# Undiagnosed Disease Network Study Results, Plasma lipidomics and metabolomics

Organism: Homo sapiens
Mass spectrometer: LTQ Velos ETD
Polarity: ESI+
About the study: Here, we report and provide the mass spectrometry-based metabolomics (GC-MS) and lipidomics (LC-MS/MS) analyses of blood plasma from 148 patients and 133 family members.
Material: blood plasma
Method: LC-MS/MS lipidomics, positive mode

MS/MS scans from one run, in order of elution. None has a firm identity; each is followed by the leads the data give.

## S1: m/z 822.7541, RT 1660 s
805.7988(137),
605.5853(131) "C40H77O3+",
578.1902(20),
577.5532(708) "C38H73O3+",
551.5322(30),
549.5246(862) "C36H69O3+",
523.5286(1000),
521.5684(161) "C36H73O+"
Call: Best ion formula, uncertain: C51H100NO6+. A better scan would help confirm this.

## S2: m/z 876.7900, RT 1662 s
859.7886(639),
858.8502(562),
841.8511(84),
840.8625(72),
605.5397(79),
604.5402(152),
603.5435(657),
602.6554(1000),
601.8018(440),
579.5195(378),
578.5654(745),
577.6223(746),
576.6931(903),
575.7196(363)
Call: Best ion formula, uncertain: C55H104NO6+. What was isolated is the M+2 isotope of that ion.

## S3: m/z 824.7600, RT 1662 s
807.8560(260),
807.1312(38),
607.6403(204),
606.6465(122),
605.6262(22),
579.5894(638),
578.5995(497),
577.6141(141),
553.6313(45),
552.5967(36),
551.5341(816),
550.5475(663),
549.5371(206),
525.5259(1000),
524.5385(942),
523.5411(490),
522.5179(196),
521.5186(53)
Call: Best ion formula, uncertain: C51H100NO6+. What was isolated is the M+2 isotope of that ion.

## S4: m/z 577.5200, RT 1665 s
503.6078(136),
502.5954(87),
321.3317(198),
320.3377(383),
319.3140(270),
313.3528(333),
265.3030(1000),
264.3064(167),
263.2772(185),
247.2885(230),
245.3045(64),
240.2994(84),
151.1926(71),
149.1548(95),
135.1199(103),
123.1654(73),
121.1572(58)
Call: Composition C37H69O4+; not identified further. A better scan would help confirm this.

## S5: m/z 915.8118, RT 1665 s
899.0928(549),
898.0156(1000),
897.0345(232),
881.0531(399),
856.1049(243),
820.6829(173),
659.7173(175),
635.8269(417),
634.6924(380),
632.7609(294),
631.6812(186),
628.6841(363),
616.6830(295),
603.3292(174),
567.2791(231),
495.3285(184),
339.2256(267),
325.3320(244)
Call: Best ion formula, uncertain: C57H107N2O6+. Another ion of the same compound would help confirm this.

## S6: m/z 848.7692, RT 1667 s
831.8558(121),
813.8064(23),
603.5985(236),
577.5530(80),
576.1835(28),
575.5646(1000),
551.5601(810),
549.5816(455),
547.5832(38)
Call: Composition C53H102NO6+; not identified further. A better scan would help confirm this.

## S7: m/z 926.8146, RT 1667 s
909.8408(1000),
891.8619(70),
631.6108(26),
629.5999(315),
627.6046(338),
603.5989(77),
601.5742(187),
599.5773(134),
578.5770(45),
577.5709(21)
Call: Composition C59H108NO6+; not identified further. A better scan would help confirm this. Some main peaks are unassigned, so the spectrum may be mixed.

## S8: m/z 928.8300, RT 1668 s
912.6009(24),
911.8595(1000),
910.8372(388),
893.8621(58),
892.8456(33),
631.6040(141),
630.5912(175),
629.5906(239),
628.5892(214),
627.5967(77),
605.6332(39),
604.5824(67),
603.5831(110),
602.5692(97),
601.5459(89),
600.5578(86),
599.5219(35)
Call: Best ion formula, uncertain: C59H110NO6+. Some main peaks are unassigned, so the spectrum may be mixed.

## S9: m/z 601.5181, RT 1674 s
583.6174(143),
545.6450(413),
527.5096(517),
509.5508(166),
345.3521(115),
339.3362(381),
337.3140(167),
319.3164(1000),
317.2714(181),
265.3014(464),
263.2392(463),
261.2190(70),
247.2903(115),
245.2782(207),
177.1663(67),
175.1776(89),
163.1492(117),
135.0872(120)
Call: Best ion formula, uncertain: C39H69O4+.

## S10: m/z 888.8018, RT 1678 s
871.7970(558) "C56H105NO5+•",
853.8285(63),
615.5829(164),
603.5233(354) "C38H69NO4+•",
601.5753(638) "C37H77O5+",
591.5536(511),
589.6078(1000),
587.6412(22),
577.5800(35),
575.5652(69)
Call: Composition C56H106NO6+; not identified further. A better scan would help confirm this.

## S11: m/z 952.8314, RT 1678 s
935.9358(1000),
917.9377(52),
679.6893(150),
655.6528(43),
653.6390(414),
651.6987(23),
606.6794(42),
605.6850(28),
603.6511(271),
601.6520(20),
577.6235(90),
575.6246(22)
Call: Best ion formula, uncertain: C61H110NO6+. A better scan would help confirm this. Some main peaks are unassigned, so the spectrum may be mixed.

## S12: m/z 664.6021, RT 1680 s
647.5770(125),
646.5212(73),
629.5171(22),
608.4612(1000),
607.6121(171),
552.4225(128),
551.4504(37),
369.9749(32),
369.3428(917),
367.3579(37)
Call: Best ion formula, uncertain: C45H78NO2+. A better scan would help confirm this. Some main peaks are unassigned, so the spectrum may be mixed.

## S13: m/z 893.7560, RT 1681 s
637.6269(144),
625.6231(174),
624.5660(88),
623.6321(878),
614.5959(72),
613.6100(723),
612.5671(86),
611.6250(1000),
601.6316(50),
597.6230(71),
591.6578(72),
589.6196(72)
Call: Composition C56H102NaO6+; not identified further. A better scan would help confirm this.

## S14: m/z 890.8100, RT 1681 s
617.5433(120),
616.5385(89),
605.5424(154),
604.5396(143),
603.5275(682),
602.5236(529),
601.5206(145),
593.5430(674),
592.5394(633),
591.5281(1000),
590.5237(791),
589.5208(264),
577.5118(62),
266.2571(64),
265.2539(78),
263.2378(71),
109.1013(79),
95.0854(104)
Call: Composition C56H106NO6+; not identified further. What was isolated is the M+2 isotope of that ion.

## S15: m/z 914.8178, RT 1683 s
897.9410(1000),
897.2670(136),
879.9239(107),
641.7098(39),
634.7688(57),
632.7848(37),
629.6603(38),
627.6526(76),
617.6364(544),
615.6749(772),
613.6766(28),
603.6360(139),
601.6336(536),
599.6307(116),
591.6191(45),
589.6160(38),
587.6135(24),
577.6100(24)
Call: Best ion formula, uncertain: C58H108NO6+.

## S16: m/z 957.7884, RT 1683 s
957.7903(1000) "C61H106NaO6+ precursor",
701.5500(41) "C45H74NaO4+",
679.5675(23),
677.5496(19),
676.5374(44),
675.5339(133),
674.5190(16),
673.5175(43) "C43H70NaO4+",
654.5545(27),
653.5508(93),
651.5351(27),
647.5025(46),
631.5664(31),
626.5223(16),
625.5184(56),
603.5359(38),
599.5021(22),
577.5195(26)
Call: Likely formula C61H106O6 ([M+Na]+, ion C61H106NaO6+). Class: Glycerolipids.

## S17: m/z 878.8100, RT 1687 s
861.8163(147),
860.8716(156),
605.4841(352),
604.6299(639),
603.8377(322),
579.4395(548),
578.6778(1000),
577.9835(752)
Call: Best ion formula, uncertain: C55H106NO6+. What was isolated is the M+2 isotope of that ion.

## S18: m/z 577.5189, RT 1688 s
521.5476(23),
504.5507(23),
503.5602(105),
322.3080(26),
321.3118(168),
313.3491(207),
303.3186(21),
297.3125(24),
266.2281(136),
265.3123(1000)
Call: Best ion formula, uncertain: C37H69O4+. A better scan would help confirm this.

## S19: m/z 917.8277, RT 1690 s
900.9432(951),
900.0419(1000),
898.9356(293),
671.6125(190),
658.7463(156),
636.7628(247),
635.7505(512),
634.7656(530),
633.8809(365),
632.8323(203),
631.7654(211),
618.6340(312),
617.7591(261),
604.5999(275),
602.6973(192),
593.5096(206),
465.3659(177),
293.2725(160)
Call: Best ion formula, uncertain: C57H109N2O6+. A better scan would help confirm this.

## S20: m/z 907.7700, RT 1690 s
889.7706(46),
626.5204(72),
625.5546(1000),
607.5801(78),
606.5889(107),
605.5881(79),
604.5900(34),
603.5576(67) "C36H75O6+"
Call: Likely formula C57H104O6 ([M+Na]+, ion C57H104NaO6+). Class: Glycerolipids. A better scan would help confirm this.

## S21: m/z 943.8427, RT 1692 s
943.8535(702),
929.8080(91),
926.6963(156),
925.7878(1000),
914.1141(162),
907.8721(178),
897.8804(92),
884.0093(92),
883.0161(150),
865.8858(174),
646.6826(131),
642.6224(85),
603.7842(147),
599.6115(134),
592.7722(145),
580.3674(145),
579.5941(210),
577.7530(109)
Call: Best ion formula, uncertain: C59H111N2O6+. Another ion of the same compound would help confirm this.

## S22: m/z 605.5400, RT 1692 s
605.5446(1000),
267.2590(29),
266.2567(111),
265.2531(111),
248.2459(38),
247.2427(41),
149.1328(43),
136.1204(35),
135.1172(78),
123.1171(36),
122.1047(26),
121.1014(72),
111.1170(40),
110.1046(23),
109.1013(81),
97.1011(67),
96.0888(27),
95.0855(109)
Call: Best ion formula, uncertain: C39H71O4+. What was isolated is the M+2 isotope of that ion.

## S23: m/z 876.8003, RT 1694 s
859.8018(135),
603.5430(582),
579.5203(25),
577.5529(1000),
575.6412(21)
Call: Best ion formula, uncertain: C55H106NO6+. A better scan would help confirm this.

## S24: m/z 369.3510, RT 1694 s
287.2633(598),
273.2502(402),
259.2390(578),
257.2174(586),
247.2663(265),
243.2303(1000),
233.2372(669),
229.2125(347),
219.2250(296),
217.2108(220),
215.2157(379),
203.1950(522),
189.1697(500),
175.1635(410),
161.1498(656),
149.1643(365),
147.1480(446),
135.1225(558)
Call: Composition C27H45+; not identified further. A better scan would help confirm this. Some main peaks are unassigned, so the spectrum may be mixed.

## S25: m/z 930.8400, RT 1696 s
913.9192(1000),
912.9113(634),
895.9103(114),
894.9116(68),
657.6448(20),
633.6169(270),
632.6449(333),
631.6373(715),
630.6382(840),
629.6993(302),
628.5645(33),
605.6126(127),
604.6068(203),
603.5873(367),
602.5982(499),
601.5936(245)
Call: Best ion formula, uncertain: C59H110NO6+. What was isolated is the M+2 isotope of that ion.
